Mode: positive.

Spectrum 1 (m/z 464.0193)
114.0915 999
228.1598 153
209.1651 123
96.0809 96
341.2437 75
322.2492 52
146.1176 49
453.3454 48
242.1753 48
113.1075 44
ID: Fragments with one fitting formula: 114.0915 C6H12NO+, 96.0809 C6H10N+. No formula scored well. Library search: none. tR 5.7 min.

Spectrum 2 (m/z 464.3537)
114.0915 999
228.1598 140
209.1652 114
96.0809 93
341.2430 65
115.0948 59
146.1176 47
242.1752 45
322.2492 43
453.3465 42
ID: Fragments with one fitting formula: 114.0915 C6H12NO+, 96.0809 C6H10N+. Ranked ion formulas (unconfirmed): C31H46NO2+ (43% of fragment height). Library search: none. tR 5.8 min.

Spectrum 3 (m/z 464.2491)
267.1595 999 C15H23O4+
121.1013 160 C9H13+
95.0492 127 C6H7O+
157.1014 98 C12H13+
147.1170 95 C11H15+
175.1120 84 C12H15O+
91.0543 82 C7H7+
111.0805 49 C7H11O+
119.0857 46 C9H11+
133.1013 46 C10H13+
ID: Likely formula C21H34O10 ([M+NH4]+, ion C21H38NO10+). tR 5.8 min.

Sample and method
Source given for the study: Ocean Environmental Samples
Acquired on: Q Exactive
Study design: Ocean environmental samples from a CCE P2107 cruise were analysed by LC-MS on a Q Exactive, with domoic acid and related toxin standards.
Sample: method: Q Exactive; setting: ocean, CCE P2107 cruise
Data set: 220420 CCEP2107JA EnvMetabOrbi
